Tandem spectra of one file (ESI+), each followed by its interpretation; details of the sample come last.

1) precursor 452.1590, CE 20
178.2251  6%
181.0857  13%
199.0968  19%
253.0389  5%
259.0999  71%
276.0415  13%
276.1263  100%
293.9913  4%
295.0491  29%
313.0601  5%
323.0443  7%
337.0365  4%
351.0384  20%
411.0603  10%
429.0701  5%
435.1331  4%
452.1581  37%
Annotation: Tentative composition C18H30NO10S+.
Fragment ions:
181.0857 C10H13O3+
199.0968 C10H15O4+
253.0389 C8H13O7S+
259.0999 C12H19O4S+
276.1263 C12H22NO4S+
295.0491 C10H15O8S+
313.0601 C10H17O9S+
323.0443 C11H15O9S+
351.0384 C12H15O10S+
435.1331 C18H27O10S+ (NH3 lost)
452.1581 C18H30NO10S+ (precursor)

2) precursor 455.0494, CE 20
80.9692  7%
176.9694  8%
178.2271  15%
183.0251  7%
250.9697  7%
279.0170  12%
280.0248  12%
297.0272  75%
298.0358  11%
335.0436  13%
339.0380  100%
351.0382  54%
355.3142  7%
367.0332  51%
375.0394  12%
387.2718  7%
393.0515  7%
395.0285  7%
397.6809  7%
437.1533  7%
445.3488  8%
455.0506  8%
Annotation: Reads as metal adduct ion. A better scan would help confirm this.

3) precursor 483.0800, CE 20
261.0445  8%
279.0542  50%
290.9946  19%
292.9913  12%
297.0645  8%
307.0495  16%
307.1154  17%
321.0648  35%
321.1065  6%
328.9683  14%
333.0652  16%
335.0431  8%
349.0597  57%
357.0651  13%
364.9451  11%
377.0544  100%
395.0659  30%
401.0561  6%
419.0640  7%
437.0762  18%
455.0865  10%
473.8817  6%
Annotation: Formula candidates: C16H20N4NaO10S+ 0.10.

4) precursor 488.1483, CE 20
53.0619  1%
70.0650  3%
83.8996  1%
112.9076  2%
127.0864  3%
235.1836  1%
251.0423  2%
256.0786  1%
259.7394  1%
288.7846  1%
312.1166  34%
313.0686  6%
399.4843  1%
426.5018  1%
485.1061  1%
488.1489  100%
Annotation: Precursor loses C6H8O6 to 312.1166. Low-mass fragments fit 127.0864 C6H11N2O+, 70.0650 C4H8N+.

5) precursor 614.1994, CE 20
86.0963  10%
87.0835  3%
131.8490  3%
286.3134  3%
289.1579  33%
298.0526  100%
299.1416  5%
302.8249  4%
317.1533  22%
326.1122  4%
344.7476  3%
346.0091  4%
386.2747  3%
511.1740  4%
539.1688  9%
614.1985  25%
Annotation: Formula candidates: C30H36N3O7S2+ 0.10. Low-mass fragments fit 86.0963 C5H12N+.

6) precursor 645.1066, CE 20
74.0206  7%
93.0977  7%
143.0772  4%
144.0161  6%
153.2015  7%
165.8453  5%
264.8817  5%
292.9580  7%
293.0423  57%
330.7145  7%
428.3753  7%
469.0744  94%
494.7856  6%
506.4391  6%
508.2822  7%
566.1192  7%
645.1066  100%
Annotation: Tentative composition C27H26NaO17+.
Fragment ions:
293.0423 C15H10NaO5+
469.0744 C21H18NaO11+
645.1066 C27H26NaO17+ (precursor)

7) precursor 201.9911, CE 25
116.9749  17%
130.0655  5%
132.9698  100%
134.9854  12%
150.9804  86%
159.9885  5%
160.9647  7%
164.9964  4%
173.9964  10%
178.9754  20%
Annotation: Reads as inorganic or metal-containing ion.

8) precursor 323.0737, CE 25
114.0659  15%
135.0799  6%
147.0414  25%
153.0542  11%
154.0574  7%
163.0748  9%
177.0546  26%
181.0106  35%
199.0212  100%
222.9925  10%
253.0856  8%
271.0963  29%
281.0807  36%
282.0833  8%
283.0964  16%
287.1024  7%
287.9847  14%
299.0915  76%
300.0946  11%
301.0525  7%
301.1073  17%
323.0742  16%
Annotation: C13H16NaO8+; most likely C13H16O8 as [M+Na]+. No structure assigned.

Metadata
Species named by the depositors: Homo sapiens
Dataset: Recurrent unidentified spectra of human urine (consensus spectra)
